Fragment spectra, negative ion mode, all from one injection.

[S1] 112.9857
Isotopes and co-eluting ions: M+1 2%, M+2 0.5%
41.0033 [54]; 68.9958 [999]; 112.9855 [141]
[M-H]- of C2HF3O2, probably Trifluoroacetic acid, O=C(O)C(F)(F)F. Class: Carboxylic acids and derivatives. (p = 0.82). Elutes at 248 s. Collision energy 77.
Ranked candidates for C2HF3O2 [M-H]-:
  0.82 Trifluoroacetic acid, O=C(O)C(F)(F)F
  0.18 something else
Peaks:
  68.9958 = CF3-
  112.9855 = precursor

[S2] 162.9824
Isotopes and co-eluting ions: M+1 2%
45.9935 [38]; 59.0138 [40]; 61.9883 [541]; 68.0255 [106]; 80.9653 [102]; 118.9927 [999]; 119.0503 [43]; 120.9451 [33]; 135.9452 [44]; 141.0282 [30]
Best ion formula, uncertain: C3F5O2-. (p = 0.87). Elutes at 248 s. Collision energy 77.
Peaks:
  118.9927 = C2F5-

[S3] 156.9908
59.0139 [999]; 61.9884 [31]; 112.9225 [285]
Losses from the precursor: H3PO4 to 59.0139. Fragments with one fitting formula: 59.0139 C2H3O2-. Formula: undetermined. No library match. The spectrum may be mixed. Elutes at 248 s. Collision energy 77.

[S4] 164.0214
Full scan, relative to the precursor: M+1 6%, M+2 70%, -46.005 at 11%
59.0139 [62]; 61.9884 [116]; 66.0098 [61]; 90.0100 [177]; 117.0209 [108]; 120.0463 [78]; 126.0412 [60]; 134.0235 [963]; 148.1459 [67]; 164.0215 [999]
Composition C5H2N5O2-; not identified further. Elutes at 248 s. Collision energy 77.

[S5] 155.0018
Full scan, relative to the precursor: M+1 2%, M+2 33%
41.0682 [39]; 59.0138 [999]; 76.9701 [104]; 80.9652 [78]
Best ion formula, uncertain: C3H7O5S-. This scan alone may not settle the call. (p = 0.83). Elutes at 249 s. Collision energy 77.
Peaks:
  59.0138 = C2H3O2-
  76.9701 = CHO2S-
  80.9652 = HO3S-

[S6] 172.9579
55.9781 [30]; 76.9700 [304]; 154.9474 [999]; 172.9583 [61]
Likely inorganic or metal-containing ion. (p = 0.65). Elutes at 249 s. Collision energy 77.

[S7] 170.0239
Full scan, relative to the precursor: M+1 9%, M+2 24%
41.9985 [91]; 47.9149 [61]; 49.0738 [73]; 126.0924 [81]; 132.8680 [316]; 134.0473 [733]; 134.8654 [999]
Likely formula C5H5N5 ([M+Cl]-, ion C5H5ClN5-). Some main peaks are unassigned, so the spectrum may be mixed. Elutes at 249 s. Collision energy 77.

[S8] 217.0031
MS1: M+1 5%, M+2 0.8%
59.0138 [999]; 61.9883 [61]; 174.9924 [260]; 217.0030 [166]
Losses from the precursor: C2H2O to 174.9924. Fragments with one fitting formula: 59.0138 C2H3O2-. Ranked ion formulas (unconfirmed): C4H11O6P2- (score 0.11, explains 39%). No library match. Elutes at 252 s. Collision energy 77.

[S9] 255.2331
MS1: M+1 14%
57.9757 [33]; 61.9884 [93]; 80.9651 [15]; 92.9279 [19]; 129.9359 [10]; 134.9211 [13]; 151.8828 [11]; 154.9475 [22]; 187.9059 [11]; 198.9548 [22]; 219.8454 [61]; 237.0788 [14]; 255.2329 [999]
Best ion formula, uncertain: C16H31O2-. Elutes at 252 s. Collision energy 77.

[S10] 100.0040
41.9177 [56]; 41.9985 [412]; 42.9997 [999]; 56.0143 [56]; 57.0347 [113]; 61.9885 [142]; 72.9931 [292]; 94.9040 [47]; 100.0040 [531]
Composition C3H2NO3-; not identified further. The spectrum may be mixed. Elutes at 252 s. Collision energy 77.

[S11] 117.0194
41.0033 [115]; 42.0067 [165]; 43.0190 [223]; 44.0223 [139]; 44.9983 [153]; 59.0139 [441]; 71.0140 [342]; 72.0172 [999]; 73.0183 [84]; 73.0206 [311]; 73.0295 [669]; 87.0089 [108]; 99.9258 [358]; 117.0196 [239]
Composition C4H5O4-; not identified further. (p = 1.00) The spectrum may be mixed. Elutes at 252 s. Collision energy 77.
Peaks:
  41.0033 = C2HO-
  43.0190 = C2H3O-
  44.9983 = CHO2-
  59.0139 = C2H3O2-
  71.0140 = C3H3O2-
  73.0295 = C3H5O2-
  87.0089 = C3H3O3-
  117.0196 = precursor

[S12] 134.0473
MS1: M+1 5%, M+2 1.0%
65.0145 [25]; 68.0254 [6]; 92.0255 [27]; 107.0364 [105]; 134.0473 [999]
Likely Adenine, Nc1nc[nH]c2ncnc1-2 or a close isomer (C5H5N5, [M-H]-). (p = 0.75). Elutes at 252 s. Collision energy 77.
Ranked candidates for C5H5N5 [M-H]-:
  0.47 Adenine, Nc1nc[nH]c2ncnc1-2
  0.53 something else
Peaks:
  65.0145 = C3HN2-
  92.0255 = C4H2N3-
  107.0364 = C4H3N4-
  134.0473 = precursor

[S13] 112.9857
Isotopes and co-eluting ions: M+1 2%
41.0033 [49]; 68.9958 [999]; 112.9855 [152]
[M-H]- of C2HF3O2, probably Trifluoroacetic acid, O=C(O)C(F)(F)F. Class: Carboxylic acids and derivatives. (p = 0.82). Elutes at 252 s. Collision energy 77.
Ranked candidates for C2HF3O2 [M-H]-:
  0.82 Trifluoroacetic acid, O=C(O)C(F)(F)F
  0.18 something else
Peaks:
  68.9958 = CF3-
  112.9855 = precursor

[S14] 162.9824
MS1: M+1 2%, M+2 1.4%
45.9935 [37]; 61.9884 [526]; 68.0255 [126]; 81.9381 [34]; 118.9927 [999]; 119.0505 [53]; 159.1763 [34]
Best ion formula, uncertain: C3F5O2-. (p = 0.87). Elutes at 253 s. Collision energy 77.
Peaks:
  118.9927 = C2F5-

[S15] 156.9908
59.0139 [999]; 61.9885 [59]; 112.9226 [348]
Losses from the precursor: H3PO4 to 59.0139. Fragments with one fitting formula: 59.0139 C2H3O2-. Formula: undetermined. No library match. The spectrum may be mixed. Elutes at 254 s. Collision energy 77.

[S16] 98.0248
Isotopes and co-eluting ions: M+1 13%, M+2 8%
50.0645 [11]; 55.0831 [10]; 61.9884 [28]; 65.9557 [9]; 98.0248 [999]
Best ion formula, uncertain: C4H4NO2-. Elutes at 254 s. Collision energy 77.

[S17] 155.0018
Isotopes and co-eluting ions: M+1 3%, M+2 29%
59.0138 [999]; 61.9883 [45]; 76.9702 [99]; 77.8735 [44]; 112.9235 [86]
Best ion formula, uncertain: C3H7O5S-. This scan alone may not settle the call. (p = 0.83). Elutes at 254 s. Collision energy 77.
Peaks:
  59.0138 = C2H3O2-
  76.9702 = CHO2S-

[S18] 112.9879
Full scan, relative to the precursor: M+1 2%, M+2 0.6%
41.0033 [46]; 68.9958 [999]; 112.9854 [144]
Likely formula C4H2O4 ([M-H]-, ion C4HO4-). Elutes at 254 s. Collision energy 77.

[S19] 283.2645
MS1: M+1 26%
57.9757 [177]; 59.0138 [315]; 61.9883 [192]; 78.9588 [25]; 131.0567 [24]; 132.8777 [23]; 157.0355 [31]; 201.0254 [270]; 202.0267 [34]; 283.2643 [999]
Best ion formula, uncertain: C18H35O2-. Elutes at 254 s. Collision energy 77.

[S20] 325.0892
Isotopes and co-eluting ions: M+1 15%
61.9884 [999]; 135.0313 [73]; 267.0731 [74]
Ranked ion formulas (unconfirmed): C10H17N2O10- (score 0.63, explains 71%). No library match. Elutes at 255 s. Collision energy 77.

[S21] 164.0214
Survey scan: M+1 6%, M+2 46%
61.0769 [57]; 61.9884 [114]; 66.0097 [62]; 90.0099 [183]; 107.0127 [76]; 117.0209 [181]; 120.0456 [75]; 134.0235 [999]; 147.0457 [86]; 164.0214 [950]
Composition C5H2N5O2-; not identified further. Elutes at 256 s. Collision energy 77.

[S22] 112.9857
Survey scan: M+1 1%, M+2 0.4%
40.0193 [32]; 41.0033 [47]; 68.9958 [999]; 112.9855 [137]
[M-H]- of C2HF3O2, probably Trifluoroacetic acid, O=C(O)C(F)(F)F. Class: Carboxylic acids and derivatives. (p = 0.82). Elutes at 257 s. Collision energy 77.
Ranked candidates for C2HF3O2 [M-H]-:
  0.82 Trifluoroacetic acid, O=C(O)C(F)(F)F
  0.18 something else
Peaks:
  68.9958 = CF3-
  112.9855 = precursor

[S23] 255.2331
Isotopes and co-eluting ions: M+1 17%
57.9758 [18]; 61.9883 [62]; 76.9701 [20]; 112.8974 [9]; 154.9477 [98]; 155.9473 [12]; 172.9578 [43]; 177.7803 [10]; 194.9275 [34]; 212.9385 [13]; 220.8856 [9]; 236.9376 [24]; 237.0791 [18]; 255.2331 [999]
Best ion formula, uncertain: C16H31O2-. Elutes at 257 s. Collision energy 77.

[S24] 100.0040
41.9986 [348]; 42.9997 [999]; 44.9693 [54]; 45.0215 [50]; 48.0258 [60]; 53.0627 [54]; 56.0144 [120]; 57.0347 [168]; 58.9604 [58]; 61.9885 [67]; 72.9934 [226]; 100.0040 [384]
Likely formula C3H3NO3 ([M-H]-, ion C3H2NO3-). The spectrum may be mixed. Elutes at 257 s. Collision energy 77.

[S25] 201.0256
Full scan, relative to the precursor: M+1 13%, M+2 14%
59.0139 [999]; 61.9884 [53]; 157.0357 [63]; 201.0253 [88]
Ranked ion formulas (unconfirmed): C5H13O4S2- (score 0.09, explains 58%). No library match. Elutes at 258 s. Collision energy 77.

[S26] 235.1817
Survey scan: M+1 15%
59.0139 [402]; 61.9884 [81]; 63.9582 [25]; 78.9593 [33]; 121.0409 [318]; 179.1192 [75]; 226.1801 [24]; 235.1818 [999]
Losses from the precursor: C4H8 to 179.1192. Formula: undetermined. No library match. Elutes at 258 s. Collision energy 77.

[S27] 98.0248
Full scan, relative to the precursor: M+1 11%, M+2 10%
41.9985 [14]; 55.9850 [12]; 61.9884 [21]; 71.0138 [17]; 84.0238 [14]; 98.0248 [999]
Composition C4H4NO2-; not identified further. Elutes at 258 s. Collision energy 77.

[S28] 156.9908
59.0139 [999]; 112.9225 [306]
Losses from the precursor: H3PO4 to 59.0139. Fragments with one fitting formula: 59.0139 C2H3O2-. Formula: undetermined. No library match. The spectrum may be mixed. Elutes at 259 s. Collision energy 77.

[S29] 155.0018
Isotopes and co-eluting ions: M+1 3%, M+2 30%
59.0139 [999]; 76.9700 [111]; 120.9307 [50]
Best ion formula, uncertain: C3H7O5S-. (p = 0.52). Elutes at 259 s. Collision energy 77.
Peaks:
  59.0139 = C2H3O2-
  76.9700 = CHO2S-

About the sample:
Species: Mus musculus
Instrument: Thermo orbitrap exploris 240
Preparation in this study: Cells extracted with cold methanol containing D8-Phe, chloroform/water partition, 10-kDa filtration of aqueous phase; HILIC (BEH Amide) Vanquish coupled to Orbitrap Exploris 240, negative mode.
Material: differentiated brown adipocytes
Time: 6 h
Treatment: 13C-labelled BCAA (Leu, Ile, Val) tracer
Genotype: MBC knockout
This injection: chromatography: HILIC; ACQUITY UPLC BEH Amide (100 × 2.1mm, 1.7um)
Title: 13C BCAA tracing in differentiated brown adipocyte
